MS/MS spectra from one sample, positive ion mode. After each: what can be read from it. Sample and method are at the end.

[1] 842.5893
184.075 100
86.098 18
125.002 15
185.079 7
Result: Tentatively the lipid PC 38:4;O2 (C46H84NO10P, [M+H]+). Retention 5.1 min.

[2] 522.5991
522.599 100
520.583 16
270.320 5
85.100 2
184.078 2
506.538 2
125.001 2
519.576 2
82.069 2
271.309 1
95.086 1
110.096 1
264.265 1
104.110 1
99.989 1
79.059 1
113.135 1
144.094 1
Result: Tentative composition C36H76N+. Retention 6.5 min.

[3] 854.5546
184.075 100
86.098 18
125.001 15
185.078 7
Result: Tentatively the lipid PC 38:6;O3 (C46H80NO11P, [M+H]+). Retention 5.0 min.

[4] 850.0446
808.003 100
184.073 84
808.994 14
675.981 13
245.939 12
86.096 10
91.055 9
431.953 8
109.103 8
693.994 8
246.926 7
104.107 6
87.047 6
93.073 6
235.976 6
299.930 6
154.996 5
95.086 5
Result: Mass differences fit C3H6 to 808.003. By mass alone: 109.103 C8H13+, 104.107 C5H14NO+, 91.055 C7H7+, 86.096 C5H12N+. No confident formula. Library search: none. Retention 7.5 min.

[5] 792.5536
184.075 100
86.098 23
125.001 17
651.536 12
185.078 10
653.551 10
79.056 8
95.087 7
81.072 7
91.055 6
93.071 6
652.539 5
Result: Tentative composition C45H79NO8P+. A better scan would help confirm this. Retention 7.2 min.
Peak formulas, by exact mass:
79.056 C6H7+
86.098 C5H12N+
91.055 C7H7+
93.071 C7H9+
95.087 C7H11+
651.536 C43H71O4+
653.551 C43H73O4+

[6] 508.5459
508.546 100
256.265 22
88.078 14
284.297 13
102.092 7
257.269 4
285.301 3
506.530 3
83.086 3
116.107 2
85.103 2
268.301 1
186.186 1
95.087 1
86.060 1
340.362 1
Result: Tentatively N-octadecylhexadecanamide, CCCCCCCCCCCCCCCCCCNC(=O)CCCCCCCCCCCCCCC or a related isomer (C34H69NO, [M+H]+). Retention 7.3 min.
Chance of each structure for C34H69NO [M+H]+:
N-octadecylhexadecanamide, CCCCCCCCCCCCCCCCCCNC(=O)CCCCCCCCCCCCCCC 0.51
N-hexadecyloctadecanamide, CCCCCCCCCCCCCCCCCC(=O)NCCCCCCCCCCCCCCCC 0.10
other 0.39
Peak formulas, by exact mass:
83.086 C6H11+
85.103 C6H13+
86.060 C4H8NO+
95.087 C7H11+
102.092 C5H12NO+
116.107 C6H14NO+
186.186 C11H24NO+
256.265 C16H34NO+
268.301 C18H38N+
284.297 C18H38NO+
508.546 C34H70NO+ (precursor)

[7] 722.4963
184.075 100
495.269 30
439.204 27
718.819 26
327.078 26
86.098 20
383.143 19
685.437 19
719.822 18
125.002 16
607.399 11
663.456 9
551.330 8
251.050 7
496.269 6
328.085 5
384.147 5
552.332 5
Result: Probably PC 29:1;O2, C37H72NO10P, as [M+H]+. Retention 7.2 min.
Peak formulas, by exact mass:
86.098 C5H12N+
495.269 C23H44O9P+
496.269 C22H43NO9P+
551.330 C27H52O9P+
552.332 C26H51NO9P+
607.399 C31H60O9P+
663.456 C35H68O9P+

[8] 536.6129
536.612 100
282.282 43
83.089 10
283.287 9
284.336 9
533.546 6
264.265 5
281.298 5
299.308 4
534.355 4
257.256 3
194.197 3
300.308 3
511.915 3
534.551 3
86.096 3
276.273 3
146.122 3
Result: Tentative composition C37H78N+. A better scan would help confirm this. Retention 7.3 min.

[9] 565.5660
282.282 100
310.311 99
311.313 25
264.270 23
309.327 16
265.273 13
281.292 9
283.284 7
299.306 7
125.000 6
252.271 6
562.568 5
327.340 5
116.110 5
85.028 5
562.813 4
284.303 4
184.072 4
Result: Tentatively N-[2-(hexadecanoylamino)ethyl]octadecanamide, CCCCCCCCCCCCCCCCCC(=O)NCCNC(=O)CCCCCCCCCCCCCCC or a related isomer (C36H72N2O2, [M+H]+). Retention 6.8 min.
Chance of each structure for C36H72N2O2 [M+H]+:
N-[2-(hexadecanoylamino)ethyl]octadecanamide, CCCCCCCCCCCCCCCCCC(=O)NCCNC(=O)CCCCCCCCCCCCCCC 0.70
other 0.30
Peak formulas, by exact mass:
85.028 C4H5O2+
252.271 C17H34N+
264.270 C18H34N+
282.282 C18H36NO+
299.306 C18H39N2O+
309.327 C20H41N2+
310.311 C20H40NO+
327.340 C20H43N2O+

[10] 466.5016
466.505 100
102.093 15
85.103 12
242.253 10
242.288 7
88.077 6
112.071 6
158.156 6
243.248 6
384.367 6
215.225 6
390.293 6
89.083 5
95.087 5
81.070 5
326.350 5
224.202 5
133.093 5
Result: By mass alone: 158.156 C9H20NO+, 95.087 C7H11+, 88.077 C4H10NO+, 81.070 C6H9+. No confident formula. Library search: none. Retention 6.8 min.

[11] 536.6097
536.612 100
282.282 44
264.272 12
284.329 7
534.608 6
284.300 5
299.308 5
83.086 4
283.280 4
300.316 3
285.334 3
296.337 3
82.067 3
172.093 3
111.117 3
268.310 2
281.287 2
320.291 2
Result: Tentative composition C37H78N+. A better scan would help confirm this. Retention 6.6 min.

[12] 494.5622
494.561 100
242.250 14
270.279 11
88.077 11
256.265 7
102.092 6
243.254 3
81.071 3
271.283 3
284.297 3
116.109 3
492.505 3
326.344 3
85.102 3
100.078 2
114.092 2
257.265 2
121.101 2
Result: By mass alone: 100.078 C5H10NO+, 88.077 C4H10NO+, 85.102 C6H13+, 81.071 C6H9+. No confident formula. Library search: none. Retention 7.1 min.

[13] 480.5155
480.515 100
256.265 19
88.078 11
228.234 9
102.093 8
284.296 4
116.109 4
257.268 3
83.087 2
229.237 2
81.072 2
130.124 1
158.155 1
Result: Ion C32H66NO+, likely [M+H]+ of C32H65NO; structure open. Likely class: Fatty Acyls. Retention 6.9 min.
Chance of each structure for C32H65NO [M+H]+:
N-hexadecylhexadecanamide, CCCCCCCCCCCCCCCCNC(=O)CCCCCCCCCCCCCCC 0.30
N-octadecyltetradecanamide, CCCCCCCCCCCCCCCCCCNC(=O)CCCCCCCCCCCCC 0.29
N-tetradecyloctadecanamide, CCCCCCCCCCCCCCCCCC(=O)NCCCCCCCCCCCCCC 0.03
other 0.38
Peak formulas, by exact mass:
81.072 C6H9+
116.109 C6H14NO+
130.124 C7H16NO+
158.155 C9H20NO+
228.234 C14H30NO+
256.265 C16H34NO+
284.296 C18H38NO+
480.515 C32H66NO+ (precursor)

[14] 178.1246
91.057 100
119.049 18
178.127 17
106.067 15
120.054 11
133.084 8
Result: Ion formula C11H16NO+; adduct and structure open. A better scan would help confirm this. Some main peaks are unassigned, so the spectrum may be mixed. Retention 6.7 min.

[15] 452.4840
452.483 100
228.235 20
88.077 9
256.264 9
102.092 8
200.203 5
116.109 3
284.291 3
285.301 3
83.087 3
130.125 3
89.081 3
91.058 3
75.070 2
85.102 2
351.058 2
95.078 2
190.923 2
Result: Tentative composition C30H62NO+. Retention 6.6 min.
Chance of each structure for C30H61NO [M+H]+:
N-hexadecyltetradecanamide, CCCCCCCCCCCCCCCCNC(=O)CCCCCCCCCCCCC 0.30
N-tetradecylhexadecanamide, CCCCCCCCCCCCCCCC(=O)NCCCCCCCCCCCCCC 0.11
N-octadecyldodecanamide, CCCCCCCCCCCCCCCCCCNC(=O)CCCCCCCCCCC 0.06
N-dodecyloctadecanamide, CCCCCCCCCCCCCCCCCC(=O)NCCCCCCCCCCCC 0.04
other 0.49
Peak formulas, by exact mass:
83.087 C6H11+
85.102 C6H13+
88.077 C4H10NO+
102.092 C5H12NO+
116.109 C6H14NO+
200.203 C12H26NO+
228.235 C14H30NO+
256.264 C16H34NO+
452.483 C30H62NO+ (precursor)

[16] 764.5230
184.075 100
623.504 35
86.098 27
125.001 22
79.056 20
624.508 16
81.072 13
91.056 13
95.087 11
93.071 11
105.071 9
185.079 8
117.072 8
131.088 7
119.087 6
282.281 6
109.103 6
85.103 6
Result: Tentative composition C43H75NO8P+. Retention 5.5 min.
Peak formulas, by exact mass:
79.056 C6H7+
81.072 C6H9+
85.103 C6H13+
86.098 C5H12N+
91.056 C7H7+
93.071 C7H9+
95.087 C7H11+
105.071 C8H9+
109.103 C8H13+
117.072 C9H9+
119.087 C9H11+
282.281 C18H36NO+
623.504 C41H67O4+

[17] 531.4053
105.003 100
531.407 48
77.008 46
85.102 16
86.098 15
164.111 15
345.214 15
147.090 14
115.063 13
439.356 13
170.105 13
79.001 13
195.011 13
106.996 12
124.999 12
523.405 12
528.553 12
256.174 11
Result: By mass alone: 86.098 C5H12N+, 85.102 C6H13+. Often a marker: 86.098 (leucine or isoleucine immonium); isomers are possible. No confident formula. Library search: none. Retention 5.6 min.

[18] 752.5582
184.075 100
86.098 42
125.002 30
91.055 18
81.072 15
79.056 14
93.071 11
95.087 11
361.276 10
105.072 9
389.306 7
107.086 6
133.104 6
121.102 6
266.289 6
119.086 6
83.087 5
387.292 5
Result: Ion formula C43H79NO7P+; adduct and structure open. Likely class: Glycerophospholipids. A better scan would help confirm this. Retention 6.8 min.
Peak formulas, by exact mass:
83.087 C6H11+
91.055 C7H7+
93.071 C7H9+
95.087 C7H11+
107.086 C8H11+
119.086 C9H11+
121.102 C9H13+
361.276 C23H37O3+
387.292 C25H39O3+
389.306 C25H41O3+

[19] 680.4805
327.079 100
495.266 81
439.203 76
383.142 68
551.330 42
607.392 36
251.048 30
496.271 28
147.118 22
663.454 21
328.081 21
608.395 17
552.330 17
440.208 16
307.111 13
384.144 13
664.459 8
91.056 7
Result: Likely Tris(2,4-di-tert-butylphenyl)phosphate, CC(C)(C)c1ccc(OP(=O)(Oc2ccc(C(C)(C)C)cc2C(C)(C)C)Oc2ccc(C(C)(C)C)cc2C(C)(C)C)c(C(C)(C)C)c1 (C42H63O4P, [M+NH4]+). Likely class: Organic phosphoric acids and derivatives. Retention 7.0 min.
Chance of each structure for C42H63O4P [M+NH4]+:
Tris(2,4-di-tert-butylphenyl)phosphate, CC(C)(C)c1ccc(OP(=O)(Oc2ccc(C(C)(C)C)cc2C(C)(C)C)Oc2ccc(C(C)(C)C)cc2C(C)(C)C)c(C(C)(C)C)c1 0.71
other 0.29
Peak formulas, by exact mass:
91.056 C7H7+
147.118 C11H15+
383.142 C22H24O4P+
439.203 C26H32O4P+
495.266 C30H40O4P+
551.330 C34H48O4P+
552.330 C33H47NO4P+
607.392 C38H56O4P+
663.454 C42H64O4P+

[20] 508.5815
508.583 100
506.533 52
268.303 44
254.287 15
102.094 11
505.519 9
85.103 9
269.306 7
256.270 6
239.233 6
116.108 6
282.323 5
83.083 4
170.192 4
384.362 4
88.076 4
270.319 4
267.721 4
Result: By mass alone: 170.192 C11H24N+, 88.076 C4H10NO+. No confident formula. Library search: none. Retention 7.1 min.

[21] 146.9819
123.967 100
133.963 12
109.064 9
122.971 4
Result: Likely inorganic or metal-containing ion. Retention 7.4 min.

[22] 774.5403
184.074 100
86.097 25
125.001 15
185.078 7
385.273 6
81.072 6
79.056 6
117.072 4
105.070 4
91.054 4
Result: Tentative composition C45H77NO7P+. Likely class: Glycerophospholipids. A better scan would help confirm this. Retention 5.9 min.
Peak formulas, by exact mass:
79.056 C6H7+
81.072 C6H9+
86.097 C5H12N+
91.054 C7H7+
105.070 C8H9+
117.072 C9H9+

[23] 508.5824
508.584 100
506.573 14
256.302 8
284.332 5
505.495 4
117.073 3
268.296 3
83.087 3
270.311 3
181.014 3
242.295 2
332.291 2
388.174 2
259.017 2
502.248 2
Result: Tentative composition C35H74N+. A better scan would help confirm this. Retention 6.3 min.

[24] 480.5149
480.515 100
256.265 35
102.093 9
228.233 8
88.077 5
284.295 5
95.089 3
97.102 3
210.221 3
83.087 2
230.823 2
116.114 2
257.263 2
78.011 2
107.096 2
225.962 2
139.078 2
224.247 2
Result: Ion C32H66NO+, likely [M+H]+ of C32H65NO; structure open. Likely class: Fatty Acyls. Retention 7.5 min.
Chance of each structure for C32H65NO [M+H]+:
N-hexadecylhexadecanamide, CCCCCCCCCCCCCCCCNC(=O)CCCCCCCCCCCCCCC 0.30
N-octadecyltetradecanamide, CCCCCCCCCCCCCCCCCCNC(=O)CCCCCCCCCCCCC 0.29
N-tetradecyloctadecanamide, CCCCCCCCCCCCCCCCCC(=O)NCCCCCCCCCCCCCC 0.03
other 0.38
Peak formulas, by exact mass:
83.087 C6H11+
88.077 C4H10NO+
97.102 C7H13+
102.093 C5H12NO+
210.221 C14H28N+
228.233 C14H30NO+
256.265 C16H34NO+
284.295 C18H38NO+
480.515 C32H66NO+ (precursor)

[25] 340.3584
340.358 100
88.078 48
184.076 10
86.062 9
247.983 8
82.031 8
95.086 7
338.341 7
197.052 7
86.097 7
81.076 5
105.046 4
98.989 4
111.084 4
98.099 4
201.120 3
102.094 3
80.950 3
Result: Tentative composition C22H46NO+. A better scan would help confirm this. Retention 5.0 min.

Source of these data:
Species: Mus musculus
Instrument: maXis
Preparation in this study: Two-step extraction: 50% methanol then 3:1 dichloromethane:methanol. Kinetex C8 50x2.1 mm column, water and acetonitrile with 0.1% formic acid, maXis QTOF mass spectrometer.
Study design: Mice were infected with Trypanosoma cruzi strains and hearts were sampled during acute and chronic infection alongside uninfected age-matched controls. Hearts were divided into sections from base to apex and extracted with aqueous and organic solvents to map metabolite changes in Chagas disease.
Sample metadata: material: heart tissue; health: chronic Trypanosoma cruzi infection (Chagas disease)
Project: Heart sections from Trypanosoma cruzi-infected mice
